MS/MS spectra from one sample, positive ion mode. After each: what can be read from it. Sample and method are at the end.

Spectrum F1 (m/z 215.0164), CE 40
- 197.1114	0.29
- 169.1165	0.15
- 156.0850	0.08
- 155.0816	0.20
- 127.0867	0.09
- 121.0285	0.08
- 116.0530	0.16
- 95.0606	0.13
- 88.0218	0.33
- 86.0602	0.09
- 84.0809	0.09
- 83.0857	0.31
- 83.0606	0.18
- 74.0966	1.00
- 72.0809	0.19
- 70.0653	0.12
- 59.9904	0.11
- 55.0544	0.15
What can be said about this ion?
No confident match or formula.

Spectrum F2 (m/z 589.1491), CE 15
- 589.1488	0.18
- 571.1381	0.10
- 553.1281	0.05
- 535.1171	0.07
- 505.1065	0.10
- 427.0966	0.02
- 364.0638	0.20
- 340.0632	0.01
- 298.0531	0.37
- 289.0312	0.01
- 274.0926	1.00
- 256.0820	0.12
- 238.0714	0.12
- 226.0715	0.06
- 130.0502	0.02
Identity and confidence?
Tentative formulas, best first: C21H30N2NaO16+, score 0.20.

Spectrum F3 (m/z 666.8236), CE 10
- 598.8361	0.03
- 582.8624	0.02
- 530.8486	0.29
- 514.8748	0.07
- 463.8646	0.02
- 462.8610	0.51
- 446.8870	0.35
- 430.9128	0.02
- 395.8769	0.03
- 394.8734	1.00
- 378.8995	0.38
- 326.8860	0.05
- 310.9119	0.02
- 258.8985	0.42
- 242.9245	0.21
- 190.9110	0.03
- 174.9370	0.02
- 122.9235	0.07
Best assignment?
Reads as inorganic or metal-containing ion.

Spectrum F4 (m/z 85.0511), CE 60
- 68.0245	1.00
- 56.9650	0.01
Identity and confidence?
The ion is C2H5N4+.

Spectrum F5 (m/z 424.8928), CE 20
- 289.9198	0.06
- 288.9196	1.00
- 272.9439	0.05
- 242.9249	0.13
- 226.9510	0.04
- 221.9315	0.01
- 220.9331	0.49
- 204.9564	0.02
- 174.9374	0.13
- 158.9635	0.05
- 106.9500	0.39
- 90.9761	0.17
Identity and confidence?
Reads as inorganic or metal-containing ion.

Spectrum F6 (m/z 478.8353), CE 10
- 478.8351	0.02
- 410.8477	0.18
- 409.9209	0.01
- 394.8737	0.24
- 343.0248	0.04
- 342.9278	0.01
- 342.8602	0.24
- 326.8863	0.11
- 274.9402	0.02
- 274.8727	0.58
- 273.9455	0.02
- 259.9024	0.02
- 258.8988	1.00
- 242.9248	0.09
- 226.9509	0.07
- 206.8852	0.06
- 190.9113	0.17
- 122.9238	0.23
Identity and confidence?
Reads as inorganic or metal-containing ion.

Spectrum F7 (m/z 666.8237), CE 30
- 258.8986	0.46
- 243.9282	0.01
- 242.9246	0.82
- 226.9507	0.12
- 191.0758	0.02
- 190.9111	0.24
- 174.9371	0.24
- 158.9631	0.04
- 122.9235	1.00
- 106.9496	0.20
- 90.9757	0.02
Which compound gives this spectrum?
Reads as inorganic or metal-containing ion.

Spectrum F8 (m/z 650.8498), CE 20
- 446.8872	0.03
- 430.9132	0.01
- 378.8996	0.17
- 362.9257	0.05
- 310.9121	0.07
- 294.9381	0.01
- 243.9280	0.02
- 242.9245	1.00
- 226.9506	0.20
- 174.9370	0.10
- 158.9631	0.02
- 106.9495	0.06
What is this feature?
Reads as inorganic or metal-containing ion.

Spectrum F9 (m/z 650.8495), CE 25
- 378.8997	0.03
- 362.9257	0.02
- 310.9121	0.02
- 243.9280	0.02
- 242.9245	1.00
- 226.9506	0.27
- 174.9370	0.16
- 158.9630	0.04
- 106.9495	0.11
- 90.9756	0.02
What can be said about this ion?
Reads as inorganic or metal-containing ion.

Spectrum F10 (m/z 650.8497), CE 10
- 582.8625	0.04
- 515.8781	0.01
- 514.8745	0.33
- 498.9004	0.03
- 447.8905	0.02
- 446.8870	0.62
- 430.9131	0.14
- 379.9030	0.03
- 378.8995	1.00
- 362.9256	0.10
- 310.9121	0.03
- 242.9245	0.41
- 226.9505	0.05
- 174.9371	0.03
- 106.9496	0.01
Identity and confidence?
Reads as inorganic or metal-containing ion.

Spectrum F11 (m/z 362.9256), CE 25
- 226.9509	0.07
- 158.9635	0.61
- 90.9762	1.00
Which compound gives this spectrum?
Probably not a sample metabolite as such: salt cluster ion, C5H5O10Na6+.

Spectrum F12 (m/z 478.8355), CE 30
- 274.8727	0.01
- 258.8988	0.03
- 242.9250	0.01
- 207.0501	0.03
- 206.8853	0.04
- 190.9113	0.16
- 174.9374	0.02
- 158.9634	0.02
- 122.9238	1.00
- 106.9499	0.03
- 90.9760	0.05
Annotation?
Reads as inorganic or metal-containing ion.

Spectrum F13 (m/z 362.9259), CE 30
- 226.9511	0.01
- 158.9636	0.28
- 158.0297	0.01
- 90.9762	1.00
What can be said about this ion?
Probably not a sample metabolite as such: salt cluster ion, C5H5O10Na6+.

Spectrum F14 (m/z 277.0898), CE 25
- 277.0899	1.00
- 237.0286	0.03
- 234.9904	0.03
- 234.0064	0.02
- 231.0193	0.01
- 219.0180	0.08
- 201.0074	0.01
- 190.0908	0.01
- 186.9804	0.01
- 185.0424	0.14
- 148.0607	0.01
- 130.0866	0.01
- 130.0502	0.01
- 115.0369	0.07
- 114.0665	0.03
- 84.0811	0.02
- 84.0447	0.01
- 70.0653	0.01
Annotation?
Mass differences fit C6H10O5 to 115.0369. By mass alone: 130.0866 C6H12NO2+, 130.0502 C5H8NO3+, 114.0665 C4H8N3O+, 84.0811 C5H10N+, 84.0447 C4H6NO+.

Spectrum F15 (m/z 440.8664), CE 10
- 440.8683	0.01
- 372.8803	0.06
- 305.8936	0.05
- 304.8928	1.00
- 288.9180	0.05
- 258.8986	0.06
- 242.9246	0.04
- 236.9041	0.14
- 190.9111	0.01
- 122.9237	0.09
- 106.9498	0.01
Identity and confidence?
Reads as inorganic or metal-containing ion. A better scan would help confirm this.

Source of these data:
Organism listed for the study: Homo sapiens
Title: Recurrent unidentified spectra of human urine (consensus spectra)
